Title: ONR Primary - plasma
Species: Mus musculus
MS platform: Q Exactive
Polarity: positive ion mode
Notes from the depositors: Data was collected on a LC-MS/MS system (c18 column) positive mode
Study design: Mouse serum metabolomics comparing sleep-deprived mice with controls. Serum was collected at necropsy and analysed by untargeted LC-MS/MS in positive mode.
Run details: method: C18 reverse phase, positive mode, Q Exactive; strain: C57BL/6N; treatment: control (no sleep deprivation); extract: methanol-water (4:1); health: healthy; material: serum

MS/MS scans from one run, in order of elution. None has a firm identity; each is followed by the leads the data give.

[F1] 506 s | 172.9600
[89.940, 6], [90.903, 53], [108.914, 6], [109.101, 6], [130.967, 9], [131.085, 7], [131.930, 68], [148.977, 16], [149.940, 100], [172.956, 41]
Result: Likely inorganic or metal-containing ion. Estimated probability 0.80.

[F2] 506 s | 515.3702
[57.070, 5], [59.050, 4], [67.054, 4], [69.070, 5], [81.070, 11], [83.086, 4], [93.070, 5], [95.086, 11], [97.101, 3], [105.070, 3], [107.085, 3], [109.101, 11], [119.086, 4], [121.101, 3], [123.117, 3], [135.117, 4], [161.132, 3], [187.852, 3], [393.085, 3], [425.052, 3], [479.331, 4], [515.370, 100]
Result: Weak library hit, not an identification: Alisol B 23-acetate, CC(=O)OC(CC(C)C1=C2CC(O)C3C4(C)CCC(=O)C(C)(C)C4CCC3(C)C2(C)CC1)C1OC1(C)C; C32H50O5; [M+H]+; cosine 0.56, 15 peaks. Candidate ion formulas, none certain: C32H51O5+, score 0.16; C27H51N2O7+, score 0.08. Small ions: 135.117 C10H15+, 109.101 C8H13+, 95.086 C7H11+, 93.070 C7H9+, 83.086 C6H11+, 81.070 C6H9+, 69.070 C5H9+, 57.070 C4H9+.

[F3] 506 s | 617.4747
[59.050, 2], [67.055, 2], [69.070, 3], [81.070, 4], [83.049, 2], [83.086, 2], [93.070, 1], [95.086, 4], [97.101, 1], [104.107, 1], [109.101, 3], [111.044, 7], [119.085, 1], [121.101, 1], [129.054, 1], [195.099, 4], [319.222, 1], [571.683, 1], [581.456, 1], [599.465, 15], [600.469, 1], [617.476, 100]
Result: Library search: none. Candidate ion formulas, none certain: C36H66NaO6+, score 0.39. Neutral losses: H2O to 599.465, 2 H2O to 581.456. Small ions: 111.044 C6H7O2+, 109.101 C8H13+, 95.086 C7H11+, 83.086 C6H11+, 83.049 C5H7O+, 81.070 C6H9+, 69.070 C5H9+, 67.055 C5H7+.

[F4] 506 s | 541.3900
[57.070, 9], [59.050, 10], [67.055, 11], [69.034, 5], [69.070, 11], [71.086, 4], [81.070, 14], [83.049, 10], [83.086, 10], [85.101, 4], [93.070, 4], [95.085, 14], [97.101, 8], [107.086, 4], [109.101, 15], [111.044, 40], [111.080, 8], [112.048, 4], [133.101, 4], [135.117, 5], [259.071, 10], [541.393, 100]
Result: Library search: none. Candidate ion formulas, none certain: C34H53O5+, score 0.38. Small ions: 111.044 C6H7O2+, 109.101 C8H13+, 95.085 C7H11+, 83.086 C6H11+, 81.070 C6H9+, 69.070 C5H9+, 67.055 C5H7+, 59.050 C3H7O+.

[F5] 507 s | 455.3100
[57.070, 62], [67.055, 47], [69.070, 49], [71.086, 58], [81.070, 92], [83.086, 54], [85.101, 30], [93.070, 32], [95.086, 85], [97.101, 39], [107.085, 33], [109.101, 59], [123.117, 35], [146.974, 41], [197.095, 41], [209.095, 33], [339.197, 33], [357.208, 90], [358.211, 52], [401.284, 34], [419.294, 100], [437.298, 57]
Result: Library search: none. Formula: undetermined. Small ions: 109.101 C8H13+, 95.086 C7H11+, 83.086 C6H11+, 81.070 C6H9+, 71.086 C5H11+, 69.070 C5H9+, 67.055 C5H7+, 57.070 C4H9+.

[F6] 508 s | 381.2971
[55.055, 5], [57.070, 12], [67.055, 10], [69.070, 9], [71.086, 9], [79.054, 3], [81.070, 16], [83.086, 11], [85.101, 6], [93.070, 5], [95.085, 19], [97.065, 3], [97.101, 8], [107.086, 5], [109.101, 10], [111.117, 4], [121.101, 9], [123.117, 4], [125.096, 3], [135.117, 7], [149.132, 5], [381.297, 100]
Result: A weak lead: MG 18:0, C21H42O4, [M+Na]+. Estimated probability 0.55.

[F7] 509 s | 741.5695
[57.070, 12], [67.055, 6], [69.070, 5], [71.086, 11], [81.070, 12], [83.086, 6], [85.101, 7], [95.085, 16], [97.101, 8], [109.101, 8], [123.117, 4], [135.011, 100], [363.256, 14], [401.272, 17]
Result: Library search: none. Candidate ion formulas, none certain: C43H81O7S+, score 0.13. Small ions: 109.101 C8H13+, 97.101 C7H13+, 95.085 C7H11+, 85.101 C6H13+, 83.086 C6H11+, 81.070 C6H9+, 71.086 C5H11+, 57.070 C4H9+.

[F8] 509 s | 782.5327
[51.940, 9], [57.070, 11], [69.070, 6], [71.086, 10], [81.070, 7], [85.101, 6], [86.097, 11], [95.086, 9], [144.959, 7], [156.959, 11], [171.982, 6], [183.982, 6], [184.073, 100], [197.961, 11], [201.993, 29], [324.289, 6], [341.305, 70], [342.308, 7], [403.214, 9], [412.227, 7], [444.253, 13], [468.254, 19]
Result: Tentative composition C43H77NO9P+. Estimated probability 0.51.

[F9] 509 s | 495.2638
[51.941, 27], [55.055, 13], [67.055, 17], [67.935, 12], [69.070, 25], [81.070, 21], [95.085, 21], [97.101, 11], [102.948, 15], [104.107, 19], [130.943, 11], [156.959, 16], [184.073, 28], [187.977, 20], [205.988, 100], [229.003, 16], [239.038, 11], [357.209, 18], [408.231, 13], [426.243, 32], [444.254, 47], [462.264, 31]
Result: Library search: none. Candidate ion formulas, none certain: C24H39N4O5S+, score 0.17. Small ions: 104.107 C5H14NO+, 97.101 C7H13+, 95.085 C7H11+, 81.070 C6H9+, 69.070 C5H9+, 67.055 C5H7+, 55.055 C4H7+.

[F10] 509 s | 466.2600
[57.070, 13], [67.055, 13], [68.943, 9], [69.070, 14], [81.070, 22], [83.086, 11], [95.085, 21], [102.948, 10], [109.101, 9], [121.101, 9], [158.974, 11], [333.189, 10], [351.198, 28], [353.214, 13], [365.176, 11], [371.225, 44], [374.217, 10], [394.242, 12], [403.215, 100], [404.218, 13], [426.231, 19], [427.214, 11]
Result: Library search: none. Formula: undetermined. Small ions: 121.101 C9H13+, 109.101 C8H13+, 95.085 C7H11+, 83.086 C6H11+, 81.070 C6H9+, 69.070 C5H9+, 67.055 C5H7+, 57.070 C4H9+.

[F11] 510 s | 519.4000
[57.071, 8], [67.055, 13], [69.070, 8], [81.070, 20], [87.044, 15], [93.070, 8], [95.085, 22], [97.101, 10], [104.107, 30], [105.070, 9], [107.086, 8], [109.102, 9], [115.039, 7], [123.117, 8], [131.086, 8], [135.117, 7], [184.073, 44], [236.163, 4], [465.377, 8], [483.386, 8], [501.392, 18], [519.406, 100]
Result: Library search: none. Formula: undetermined. Small ions: 109.102 C8H13+, 105.070 C8H9+, 104.107 C5H14NO+, 97.101 C7H13+, 95.085 C7H11+, 87.044 C4H7O2+, 81.070 C6H9+, 67.055 C5H7+.

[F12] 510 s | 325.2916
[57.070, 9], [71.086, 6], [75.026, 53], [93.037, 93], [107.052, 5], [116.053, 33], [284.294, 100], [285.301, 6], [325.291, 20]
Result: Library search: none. Formula: undetermined. Small ions: 71.086 C5H11+, 57.070 C4H9+.

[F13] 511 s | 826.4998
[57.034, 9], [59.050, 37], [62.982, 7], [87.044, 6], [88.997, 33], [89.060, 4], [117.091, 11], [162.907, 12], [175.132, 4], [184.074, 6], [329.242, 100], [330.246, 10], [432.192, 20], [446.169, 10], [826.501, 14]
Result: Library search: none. Formula: undetermined. Small ions: 117.091 C6H13O2+, 87.044 C4H7O2+, 59.050 C3H7O+, 57.034 C3H5O+.

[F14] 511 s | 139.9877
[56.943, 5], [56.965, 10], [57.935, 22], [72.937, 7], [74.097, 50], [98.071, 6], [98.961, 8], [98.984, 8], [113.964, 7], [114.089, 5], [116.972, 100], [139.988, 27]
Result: Likely inorganic or metal-containing ion. A better scan would help confirm this. Estimated probability 0.78.

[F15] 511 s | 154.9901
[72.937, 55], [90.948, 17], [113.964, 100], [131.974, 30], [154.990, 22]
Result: Likely inorganic or metal-containing ion. Estimated probability 0.80.

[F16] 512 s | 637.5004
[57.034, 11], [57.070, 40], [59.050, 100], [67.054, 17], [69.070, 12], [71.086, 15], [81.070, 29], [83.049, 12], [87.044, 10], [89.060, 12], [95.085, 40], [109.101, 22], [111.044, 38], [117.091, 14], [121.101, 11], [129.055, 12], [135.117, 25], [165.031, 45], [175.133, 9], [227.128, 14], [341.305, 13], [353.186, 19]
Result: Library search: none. Formula: undetermined. Small ions: 135.117 C10H15+, 111.044 C6H7O2+, 109.101 C8H13+, 95.085 C7H11+, 81.070 C6H9+, 67.054 C5H7+, 59.050 C3H7O+, 57.070 C4H9+.

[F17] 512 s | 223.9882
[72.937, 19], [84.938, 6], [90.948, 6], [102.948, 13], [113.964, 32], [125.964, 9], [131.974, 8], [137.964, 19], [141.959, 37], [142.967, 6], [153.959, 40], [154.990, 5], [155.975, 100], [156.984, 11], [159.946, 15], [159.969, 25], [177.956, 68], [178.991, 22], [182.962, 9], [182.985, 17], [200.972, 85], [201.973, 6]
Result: Likely inorganic or metal-containing ion. Estimated probability 0.80.

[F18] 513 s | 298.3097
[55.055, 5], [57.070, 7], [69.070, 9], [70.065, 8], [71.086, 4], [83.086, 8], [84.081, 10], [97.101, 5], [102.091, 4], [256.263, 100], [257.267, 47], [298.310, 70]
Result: Main product ions: 256.263 C16H34NO+, 84.081 C5H10N+, 83.086 C6H11+, 69.070 C5H9+. Ion C19H40NO+, likely [M+H]+ of C19H39NO; structure open. Estimated probability 0.84.

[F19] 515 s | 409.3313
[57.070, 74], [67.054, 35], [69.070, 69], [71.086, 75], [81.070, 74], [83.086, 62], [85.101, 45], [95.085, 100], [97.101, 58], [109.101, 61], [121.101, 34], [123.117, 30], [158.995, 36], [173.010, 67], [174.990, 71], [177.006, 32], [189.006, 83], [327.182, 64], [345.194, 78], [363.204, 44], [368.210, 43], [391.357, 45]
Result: Tentative composition C25H45O4+. Estimated probability 0.77.

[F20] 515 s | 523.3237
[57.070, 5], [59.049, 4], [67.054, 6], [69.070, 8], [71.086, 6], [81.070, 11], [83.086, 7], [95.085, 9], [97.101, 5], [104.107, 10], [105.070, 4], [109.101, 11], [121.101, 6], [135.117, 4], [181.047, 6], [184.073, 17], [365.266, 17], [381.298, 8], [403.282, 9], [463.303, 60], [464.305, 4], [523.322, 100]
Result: Fragments: 463.303 C25H44NaO6+, 365.266 C20H38NaO4+, 109.101 C8H13+, 81.070 C6H9+. Tentatively 2,3-diacetyloxypropyl 3-acetyloxyoctadecanoate, CCCCCCCCCCCCCCCC(CC(=O)OCC(COC(C)=O)OC(C)=O)OC(C)=O or a related isomer (C27H48O8, [M+Na]+). Estimated probability 0.50.
Possible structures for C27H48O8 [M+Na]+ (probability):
- 2,3-diacetyloxypropyl 12-acetyloxyoctadecanoate, CCCCCCC(CCCCCCCCCCC(=O)OCC(COC(C)=O)OC(C)=O)OC(C)=O 11%
- CCCCCCCC(CCCCCCCCCC(=O)OCC(COC(C)=O)OC(C)=O)OC(C)=O 5%
- 2,3-diacetyloxypropyl 3-acetyloxyoctadecanoate, CCCCCCCCCCCCCCCC(CC(=O)OCC(COC(C)=O)OC(C)=O)OC(C)=O 3%
- not listed 81%

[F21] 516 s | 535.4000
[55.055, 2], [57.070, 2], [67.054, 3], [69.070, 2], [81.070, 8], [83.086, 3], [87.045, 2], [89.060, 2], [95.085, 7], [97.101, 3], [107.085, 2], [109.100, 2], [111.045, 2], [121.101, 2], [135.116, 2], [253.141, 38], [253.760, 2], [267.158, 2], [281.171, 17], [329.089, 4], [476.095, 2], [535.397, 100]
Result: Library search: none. Formula: undetermined. Small ions: 121.101 C9H13+, 107.085 C8H11+, 97.101 C7H13+, 95.085 C7H11+, 89.060 C4H9O2+, 83.086 C6H11+, 81.070 C6H9+, 67.054 C5H7+.

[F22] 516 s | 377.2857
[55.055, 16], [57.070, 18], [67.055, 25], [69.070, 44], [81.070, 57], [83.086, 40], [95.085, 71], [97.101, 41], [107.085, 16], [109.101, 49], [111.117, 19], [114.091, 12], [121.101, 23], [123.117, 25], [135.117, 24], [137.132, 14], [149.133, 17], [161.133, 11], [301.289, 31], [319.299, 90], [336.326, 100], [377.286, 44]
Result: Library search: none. Formula: undetermined. Small ions: 123.117 C9H15+, 109.101 C8H13+, 97.101 C7H13+, 95.085 C7H11+, 83.086 C6H11+, 81.070 C6H9+, 69.070 C5H9+, 67.055 C5H7+.
